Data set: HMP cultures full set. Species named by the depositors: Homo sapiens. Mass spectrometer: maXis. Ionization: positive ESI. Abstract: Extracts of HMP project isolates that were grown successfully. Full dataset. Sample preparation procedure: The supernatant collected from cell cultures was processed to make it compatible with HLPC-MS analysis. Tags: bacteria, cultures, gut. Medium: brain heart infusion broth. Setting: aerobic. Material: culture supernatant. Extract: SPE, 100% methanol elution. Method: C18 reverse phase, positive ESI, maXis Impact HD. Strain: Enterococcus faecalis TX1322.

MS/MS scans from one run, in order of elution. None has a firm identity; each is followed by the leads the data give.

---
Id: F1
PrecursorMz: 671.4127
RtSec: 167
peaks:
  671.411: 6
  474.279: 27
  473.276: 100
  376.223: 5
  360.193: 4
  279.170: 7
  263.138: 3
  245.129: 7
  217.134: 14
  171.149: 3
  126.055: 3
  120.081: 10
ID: [M+H]+ of C35H54N6O7; a weak lead is CC(C)CC(NC(=O)C(Cc1ccccc1)NC(=O)C1CCCN1C(=O)C1CCCN1C(=O)C(NC(=O)C(N)C(C)C)C(C)C)C(=O)O or something close to it. Estimated probability 0.58.
Chance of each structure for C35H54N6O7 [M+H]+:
- 0.58 CC(C)CC(NC(=O)C(Cc1ccccc1)NC(=O)C1CCCN1C(=O)C1CCCN1C(=O)C(NC(=O)C(N)C(C)C)C(C)C)C(=O)O
- 0.05 CCC(C)C(NC(=O)C(Cc1ccccc1)NC(=O)C1CCCN1C(=O)C1CCCN1C(=O)C(NC(=O)C(N)C(C)C)C(C)C)C(=O)O (in silico)
- 0.37 none of these
Peak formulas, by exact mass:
- m/z 671.411 C35H55N6O7+ precursor
- m/z 473.276 C25H37N4O5+
- m/z 376.223 C20H30N3O4+
- m/z 279.170 C15H23N2O3+
- m/z 245.129 C14H17N2O2+
- m/z 217.134 C13H17N2O+
- m/z 120.081 C8H10N+

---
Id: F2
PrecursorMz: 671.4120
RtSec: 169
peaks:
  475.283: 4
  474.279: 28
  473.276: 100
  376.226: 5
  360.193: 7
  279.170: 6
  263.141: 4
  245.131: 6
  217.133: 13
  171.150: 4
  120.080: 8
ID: [M+H]+ of C35H54N6O7; a weak lead is CC(C)CC(NC(=O)C(Cc1ccccc1)NC(=O)C1CCCN1C(=O)C1CCCN1C(=O)C(NC(=O)C(N)C(C)C)C(C)C)C(=O)O or something close to it. Estimated probability 0.58.
Chance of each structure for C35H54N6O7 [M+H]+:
- 0.58 CC(C)CC(NC(=O)C(Cc1ccccc1)NC(=O)C1CCCN1C(=O)C1CCCN1C(=O)C(NC(=O)C(N)C(C)C)C(C)C)C(=O)O
- 0.05 CCC(C)C(NC(=O)C(Cc1ccccc1)NC(=O)C1CCCN1C(=O)C1CCCN1C(=O)C(NC(=O)C(N)C(C)C)C(C)C)C(=O)O (in silico)
- 0.37 none of these
Peak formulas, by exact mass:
- m/z 473.276 C25H37N4O5+
- m/z 376.226 C25H30NO2+
- m/z 279.170 C15H23N2O3+
- m/z 245.131 C19H17+
- m/z 217.133 C13H17N2O+
- m/z 120.080 C8H10N+

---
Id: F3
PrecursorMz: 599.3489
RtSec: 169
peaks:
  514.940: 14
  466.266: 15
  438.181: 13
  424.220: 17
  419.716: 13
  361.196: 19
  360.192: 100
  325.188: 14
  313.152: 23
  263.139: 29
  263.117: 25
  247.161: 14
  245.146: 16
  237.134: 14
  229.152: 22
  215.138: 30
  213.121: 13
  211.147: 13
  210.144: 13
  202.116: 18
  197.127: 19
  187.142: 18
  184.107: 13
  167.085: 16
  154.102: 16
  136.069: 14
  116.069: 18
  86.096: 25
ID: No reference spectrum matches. No formula scored well. Small ions: 116.069 C5H10NO2+, 86.096 C5H12N+.

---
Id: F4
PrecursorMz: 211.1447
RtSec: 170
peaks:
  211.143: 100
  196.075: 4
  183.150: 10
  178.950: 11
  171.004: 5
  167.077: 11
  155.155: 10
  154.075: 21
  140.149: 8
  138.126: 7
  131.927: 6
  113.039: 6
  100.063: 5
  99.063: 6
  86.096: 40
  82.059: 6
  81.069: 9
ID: Likely formula C11H18N2O2 ([M+H]+, ion C11H19N2O2+). Estimated probability 0.84.
Chance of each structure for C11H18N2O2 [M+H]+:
- 0.19 Cyclo(proline-leucine), CC(C)CC1NC(=O)C2CCCN2C1=O
- 0.81 none of these
Peak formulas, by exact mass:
- m/z 211.143 C11H19N2O2+ precursor
- m/z 183.150 C10H19N2O+
- m/z 155.155 C9H19N2+
- m/z 138.126 C9H16N+
- m/z 113.039 C9H5+
- m/z 86.096 C5H12N+
- m/z 81.069 C6H9+

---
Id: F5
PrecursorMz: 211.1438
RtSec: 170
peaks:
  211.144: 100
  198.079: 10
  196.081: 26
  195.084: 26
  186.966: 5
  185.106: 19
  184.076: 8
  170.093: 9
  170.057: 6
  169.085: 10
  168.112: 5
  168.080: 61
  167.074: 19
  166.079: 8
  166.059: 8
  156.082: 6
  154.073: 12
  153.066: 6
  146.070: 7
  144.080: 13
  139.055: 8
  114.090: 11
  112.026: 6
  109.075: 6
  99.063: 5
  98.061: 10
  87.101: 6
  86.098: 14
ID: Best ion formula, uncertain: C11H19N2O2+. Some main peaks are unassigned, so the spectrum may be mixed.

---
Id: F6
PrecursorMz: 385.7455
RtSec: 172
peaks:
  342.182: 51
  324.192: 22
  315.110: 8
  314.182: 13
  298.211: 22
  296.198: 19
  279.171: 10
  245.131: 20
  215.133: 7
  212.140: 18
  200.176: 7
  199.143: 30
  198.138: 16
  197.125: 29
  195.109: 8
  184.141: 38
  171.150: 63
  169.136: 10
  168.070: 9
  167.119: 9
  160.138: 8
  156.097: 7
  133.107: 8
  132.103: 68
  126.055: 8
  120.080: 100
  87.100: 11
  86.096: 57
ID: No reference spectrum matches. No formula scored well. Small ions: 120.080 C8H10N+, 86.096 C5H12N+.

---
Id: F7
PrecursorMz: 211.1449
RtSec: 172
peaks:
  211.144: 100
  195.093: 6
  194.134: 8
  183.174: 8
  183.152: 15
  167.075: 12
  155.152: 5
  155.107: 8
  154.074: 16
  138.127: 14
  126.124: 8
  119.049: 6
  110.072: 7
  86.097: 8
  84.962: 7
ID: [M+H]+ of C11H18N2O2; a weak lead is Cyclo(proline-leucine), CC(C)CC1NC(=O)C2CCCN2C1=O or something close to it.

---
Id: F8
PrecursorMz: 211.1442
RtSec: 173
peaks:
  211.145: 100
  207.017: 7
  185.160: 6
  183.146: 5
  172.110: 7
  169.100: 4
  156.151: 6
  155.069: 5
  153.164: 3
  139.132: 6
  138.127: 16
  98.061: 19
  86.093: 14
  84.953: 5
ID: Likely formula C11H18N2O2 ([M+H]+, ion C11H19N2O2+).

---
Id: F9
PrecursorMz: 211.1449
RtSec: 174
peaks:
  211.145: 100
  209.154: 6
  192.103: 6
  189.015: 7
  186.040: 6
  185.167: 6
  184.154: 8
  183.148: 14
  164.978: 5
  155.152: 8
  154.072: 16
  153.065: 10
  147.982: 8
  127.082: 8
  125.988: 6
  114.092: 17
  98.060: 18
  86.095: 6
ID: Cyclo(proline-leucine), CC(C)CC1NC(=O)C2CCCN2C1=O or a close isomer (C11H18N2O2, [M+H]+).

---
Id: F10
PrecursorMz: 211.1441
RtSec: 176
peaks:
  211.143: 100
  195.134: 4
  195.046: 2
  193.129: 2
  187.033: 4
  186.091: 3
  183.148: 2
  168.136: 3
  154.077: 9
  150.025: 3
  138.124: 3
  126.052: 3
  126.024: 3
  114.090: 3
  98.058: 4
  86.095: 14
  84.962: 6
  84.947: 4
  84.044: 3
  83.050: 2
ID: Likely formula C11H18N2O2 ([M+H]+, ion C11H19N2O2+).

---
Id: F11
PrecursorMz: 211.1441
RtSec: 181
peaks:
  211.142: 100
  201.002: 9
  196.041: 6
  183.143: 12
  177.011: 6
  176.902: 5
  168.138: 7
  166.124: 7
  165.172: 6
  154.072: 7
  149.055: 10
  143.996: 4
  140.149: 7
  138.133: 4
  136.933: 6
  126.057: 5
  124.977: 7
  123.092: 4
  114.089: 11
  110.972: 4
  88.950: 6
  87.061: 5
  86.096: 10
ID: Likely formula C11H18N2O2 ([M+H]+, ion C11H19N2O2+).

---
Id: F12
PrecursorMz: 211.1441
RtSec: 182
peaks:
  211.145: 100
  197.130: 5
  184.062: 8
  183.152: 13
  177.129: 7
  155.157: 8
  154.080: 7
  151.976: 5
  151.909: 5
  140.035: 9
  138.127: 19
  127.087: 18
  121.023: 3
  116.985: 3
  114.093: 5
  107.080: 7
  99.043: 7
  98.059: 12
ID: [M+H]+ of C11H18N2O2; a weak lead is Cyclo(proline-leucine), CC(C)CC1NC(=O)C2CCCN2C1=O or something close to it.

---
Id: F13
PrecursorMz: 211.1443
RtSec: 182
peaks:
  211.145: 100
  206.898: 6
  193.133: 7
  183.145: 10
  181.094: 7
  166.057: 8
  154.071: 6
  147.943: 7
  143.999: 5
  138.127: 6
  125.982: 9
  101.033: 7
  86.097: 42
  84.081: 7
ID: Likely formula C11H18N2O2 ([M+H]+, ion C11H19N2O2+). Likely class: Carboxylic acids and derivatives. Estimated probability 0.85.
Chance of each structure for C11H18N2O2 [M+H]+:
- 0.08 Cyclo(proline-leucine), CC(C)CC1NC(=O)C2CCCN2C1=O
- 0.03 NCCCCCNCC(=O)c1ccco1 (in silico)
- 0.89 none of these
Peak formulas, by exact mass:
- m/z 211.145 C11H19N2O2+ precursor
- m/z 193.133 C11H17N2O+
- m/z 138.127 C9H16N+
- m/z 101.033 C3H5N2O2+
- m/z 86.097 C5H12N+
- m/z 84.081 C5H10N+

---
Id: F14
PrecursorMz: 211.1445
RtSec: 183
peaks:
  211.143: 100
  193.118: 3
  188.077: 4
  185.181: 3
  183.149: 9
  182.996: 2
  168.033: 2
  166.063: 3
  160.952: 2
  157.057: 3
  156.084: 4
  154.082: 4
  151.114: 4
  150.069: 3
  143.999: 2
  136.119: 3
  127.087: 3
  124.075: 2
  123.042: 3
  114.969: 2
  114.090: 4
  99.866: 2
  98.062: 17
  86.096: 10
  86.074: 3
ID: Likely formula C11H18N2O2 ([M+H]+, ion C11H19N2O2+).

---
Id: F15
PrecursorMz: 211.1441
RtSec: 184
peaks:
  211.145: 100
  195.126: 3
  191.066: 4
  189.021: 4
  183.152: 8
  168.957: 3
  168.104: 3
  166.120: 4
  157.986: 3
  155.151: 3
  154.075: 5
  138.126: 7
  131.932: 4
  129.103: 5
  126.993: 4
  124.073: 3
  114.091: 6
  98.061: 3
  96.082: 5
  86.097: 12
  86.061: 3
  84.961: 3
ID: [M+H]+ of C11H18N2O2; a weak lead is Cyclo(proline-leucine), CC(C)CC1NC(=O)C2CCCN2C1=O or something close to it.

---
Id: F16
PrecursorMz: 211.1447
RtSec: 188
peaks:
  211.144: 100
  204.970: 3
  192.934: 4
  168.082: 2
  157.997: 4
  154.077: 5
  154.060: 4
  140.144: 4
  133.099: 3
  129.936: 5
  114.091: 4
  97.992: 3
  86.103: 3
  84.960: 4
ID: Composition C11H19N2O2+; not identified further. This scan alone may not settle the call.

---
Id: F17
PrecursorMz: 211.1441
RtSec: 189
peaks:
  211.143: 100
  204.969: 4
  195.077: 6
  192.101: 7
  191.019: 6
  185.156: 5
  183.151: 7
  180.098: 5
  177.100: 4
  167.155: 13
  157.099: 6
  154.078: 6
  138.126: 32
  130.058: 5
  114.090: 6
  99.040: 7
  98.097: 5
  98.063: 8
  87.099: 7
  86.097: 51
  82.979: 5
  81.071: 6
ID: Likely formula C11H18N2O2 ([M+H]+, ion C11H19N2O2+). Estimated probability 0.88.
Chance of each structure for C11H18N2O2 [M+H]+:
- 0.34 Cyclo(proline-leucine), CC(C)CC1NC(=O)C2CCCN2C1=O
- 0.04 CCCCC1NC(=O)C2CCCN2C1=O
- 0.62 none of these
Peak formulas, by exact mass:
- m/z 211.143 C11H19N2O2+ precursor
- m/z 167.155 C10H19N2+
- m/z 138.126 C9H16N+
- m/z 114.090 C6H12NO+
- m/z 98.097 C6H12N+
- m/z 86.097 C5H12N+

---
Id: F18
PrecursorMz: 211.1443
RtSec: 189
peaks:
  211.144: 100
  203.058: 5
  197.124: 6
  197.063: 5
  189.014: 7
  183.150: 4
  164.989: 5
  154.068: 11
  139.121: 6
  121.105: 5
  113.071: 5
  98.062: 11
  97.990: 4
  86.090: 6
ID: Best ion formula, uncertain: C11H19N2O2+.

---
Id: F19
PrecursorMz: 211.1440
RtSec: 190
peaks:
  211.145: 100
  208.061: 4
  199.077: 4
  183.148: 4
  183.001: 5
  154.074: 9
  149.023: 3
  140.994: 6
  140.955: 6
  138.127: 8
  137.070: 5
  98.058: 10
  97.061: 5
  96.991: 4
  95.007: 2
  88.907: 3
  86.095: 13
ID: [M+H]+ of C11H18N2O2; a weak lead is Cyclo(proline-leucine), CC(C)CC1NC(=O)C2CCCN2C1=O or something close to it.
